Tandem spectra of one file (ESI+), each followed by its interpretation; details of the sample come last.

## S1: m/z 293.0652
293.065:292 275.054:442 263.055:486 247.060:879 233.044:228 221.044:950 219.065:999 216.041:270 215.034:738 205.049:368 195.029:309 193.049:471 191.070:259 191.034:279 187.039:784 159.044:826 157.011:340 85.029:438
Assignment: No confident formula. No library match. RT = 0.9 min

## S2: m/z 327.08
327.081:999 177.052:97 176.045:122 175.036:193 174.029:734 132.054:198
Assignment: No confident formula. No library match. RT = 1.0 min

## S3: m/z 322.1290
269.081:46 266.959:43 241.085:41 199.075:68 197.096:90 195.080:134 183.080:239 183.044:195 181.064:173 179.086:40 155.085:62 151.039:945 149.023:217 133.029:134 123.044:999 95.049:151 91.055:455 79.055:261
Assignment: By mass alone: 91.055 C7H7+, 79.055 C6H7+. Commonly read as 91.055 (benzyl or tropylium), though other structures fit. No confident formula. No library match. RT = 1.0 min

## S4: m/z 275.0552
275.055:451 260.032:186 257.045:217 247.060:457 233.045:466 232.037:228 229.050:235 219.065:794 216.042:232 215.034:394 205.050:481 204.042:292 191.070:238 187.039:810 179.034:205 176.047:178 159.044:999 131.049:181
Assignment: No confident formula. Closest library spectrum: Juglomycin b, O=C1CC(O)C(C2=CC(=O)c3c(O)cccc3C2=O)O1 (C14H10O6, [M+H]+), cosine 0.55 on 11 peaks; too weak to name it. RT = 1.0 min

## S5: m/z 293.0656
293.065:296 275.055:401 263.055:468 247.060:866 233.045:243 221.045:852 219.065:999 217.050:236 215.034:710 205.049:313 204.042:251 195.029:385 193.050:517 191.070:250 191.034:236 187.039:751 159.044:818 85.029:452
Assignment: By mass alone: 85.029 C4H5O2+. No confident formula. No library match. RT = 1.0 min

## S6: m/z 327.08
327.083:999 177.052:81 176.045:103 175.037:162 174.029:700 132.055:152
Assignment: No confident formula. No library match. RT = 1.0 min

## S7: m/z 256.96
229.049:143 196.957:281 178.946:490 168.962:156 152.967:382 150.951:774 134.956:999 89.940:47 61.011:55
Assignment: Likely inorganic or metal-containing ion. RT = 1.0 min

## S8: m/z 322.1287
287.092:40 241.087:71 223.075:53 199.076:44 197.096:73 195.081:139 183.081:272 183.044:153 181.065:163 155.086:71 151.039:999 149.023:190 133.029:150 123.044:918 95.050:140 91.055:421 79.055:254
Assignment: By mass alone: 91.055 C7H7+, 79.055 C6H7+. Commonly read as 91.055 (benzyl or tropylium), though other structures fit. No confident formula. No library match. RT = 1.0 min

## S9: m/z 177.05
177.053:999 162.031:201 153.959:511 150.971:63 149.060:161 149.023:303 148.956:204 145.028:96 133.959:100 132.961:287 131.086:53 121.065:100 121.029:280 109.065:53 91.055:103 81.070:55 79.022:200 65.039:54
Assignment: By mass alone: 65.039 C5H5+. No confident formula. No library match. RT = 1.0 min

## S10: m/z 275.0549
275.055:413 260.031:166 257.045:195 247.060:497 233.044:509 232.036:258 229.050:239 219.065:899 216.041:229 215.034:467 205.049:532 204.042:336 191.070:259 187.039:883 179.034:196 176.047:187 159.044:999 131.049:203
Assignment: No confident formula. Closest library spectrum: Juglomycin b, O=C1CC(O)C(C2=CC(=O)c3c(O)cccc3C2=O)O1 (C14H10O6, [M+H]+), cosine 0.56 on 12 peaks; too weak to name it. RT = 1.1 min

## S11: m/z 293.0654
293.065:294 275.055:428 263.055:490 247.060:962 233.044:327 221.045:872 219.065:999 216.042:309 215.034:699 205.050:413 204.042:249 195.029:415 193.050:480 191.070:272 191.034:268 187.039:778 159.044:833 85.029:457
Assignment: By mass alone: 85.029 C4H5O2+. No confident formula. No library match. RT = 1.1 min

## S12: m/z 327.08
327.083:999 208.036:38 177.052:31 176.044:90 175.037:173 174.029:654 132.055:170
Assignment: No confident formula. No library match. RT = 1.1 min

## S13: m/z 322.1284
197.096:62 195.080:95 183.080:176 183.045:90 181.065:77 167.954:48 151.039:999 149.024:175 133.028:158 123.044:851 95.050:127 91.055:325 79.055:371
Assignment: By mass alone: 91.055 C7H7+, 79.055 C6H7+. Commonly read as 91.055 (benzyl or tropylium), though other structures fit. No confident formula. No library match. RT = 1.1 min

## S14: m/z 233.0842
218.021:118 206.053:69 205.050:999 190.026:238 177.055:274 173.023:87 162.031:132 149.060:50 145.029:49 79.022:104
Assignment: Likely metal adduct ion. RT = 1.1 min

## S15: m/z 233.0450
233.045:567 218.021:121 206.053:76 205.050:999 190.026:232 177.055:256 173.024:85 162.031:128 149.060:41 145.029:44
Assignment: No confident formula. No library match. RT = 1.1 min

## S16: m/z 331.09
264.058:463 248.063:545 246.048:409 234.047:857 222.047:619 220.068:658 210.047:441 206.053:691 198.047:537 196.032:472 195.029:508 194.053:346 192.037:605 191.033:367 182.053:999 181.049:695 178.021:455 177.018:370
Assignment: No confident formula. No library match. RT = 1.1 min

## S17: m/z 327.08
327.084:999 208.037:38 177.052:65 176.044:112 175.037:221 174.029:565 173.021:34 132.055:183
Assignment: No confident formula. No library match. RT = 1.1 min

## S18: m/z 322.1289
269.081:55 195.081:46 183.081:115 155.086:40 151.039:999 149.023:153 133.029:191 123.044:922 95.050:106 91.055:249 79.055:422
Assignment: By mass alone: 91.055 C7H7+, 79.055 C6H7+. Commonly read as 91.055 (benzyl or tropylium), though other structures fit. No confident formula. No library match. RT = 1.1 min

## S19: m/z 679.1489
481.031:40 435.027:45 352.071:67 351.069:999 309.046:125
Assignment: No confident formula. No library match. RT = 1.1 min

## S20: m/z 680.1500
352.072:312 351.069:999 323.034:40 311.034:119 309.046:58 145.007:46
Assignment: Ion formula probably C28H32NaO18+. What was isolated is the M+1 isotope of that ion. RT = 1.1 min

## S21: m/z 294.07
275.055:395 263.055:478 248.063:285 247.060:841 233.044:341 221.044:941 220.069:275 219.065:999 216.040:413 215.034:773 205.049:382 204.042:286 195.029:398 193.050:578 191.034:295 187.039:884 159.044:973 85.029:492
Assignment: Ion formula C14H13O7+; adduct and structure open. What was isolated is the M+1 isotope of that ion. RT = 1.2 min

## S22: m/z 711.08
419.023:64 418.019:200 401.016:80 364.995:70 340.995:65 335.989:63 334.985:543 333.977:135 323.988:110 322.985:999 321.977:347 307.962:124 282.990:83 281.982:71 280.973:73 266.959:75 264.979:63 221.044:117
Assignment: No confident formula. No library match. RT = 1.2 min

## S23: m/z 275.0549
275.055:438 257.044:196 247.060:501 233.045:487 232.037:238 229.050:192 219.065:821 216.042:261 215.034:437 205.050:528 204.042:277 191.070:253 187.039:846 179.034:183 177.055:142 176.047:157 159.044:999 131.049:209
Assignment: No confident formula. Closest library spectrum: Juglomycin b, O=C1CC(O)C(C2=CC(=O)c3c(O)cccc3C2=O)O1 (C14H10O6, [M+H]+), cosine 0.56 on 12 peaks; too weak to name it. RT = 1.2 min

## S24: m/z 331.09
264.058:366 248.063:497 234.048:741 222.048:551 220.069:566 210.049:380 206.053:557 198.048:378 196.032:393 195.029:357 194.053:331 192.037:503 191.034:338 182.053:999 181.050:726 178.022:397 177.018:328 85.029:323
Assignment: By mass alone: 85.029 C4H5O2+. No confident formula. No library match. RT = 1.2 min

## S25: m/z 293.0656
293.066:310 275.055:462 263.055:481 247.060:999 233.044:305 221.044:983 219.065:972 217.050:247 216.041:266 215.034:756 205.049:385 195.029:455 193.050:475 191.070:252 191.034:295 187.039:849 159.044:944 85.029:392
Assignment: By mass alone: 85.029 C4H5O2+. No confident formula. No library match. RT = 1.2 min

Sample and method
Source: Euphorbiaceae
Acquired on: Q-Exactive Plus
Preparation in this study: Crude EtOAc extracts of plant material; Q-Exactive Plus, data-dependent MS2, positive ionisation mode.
Setting: New Caledonia
Material: plant crude extract
Method: Q-Exactive Plus, ddMS2, positive mode
Extract: ethyl acetate
Dataset: New Caledonian Euphorbiaceae part1
Keywords: euphorbiaceae, new-caledonia
MassIVE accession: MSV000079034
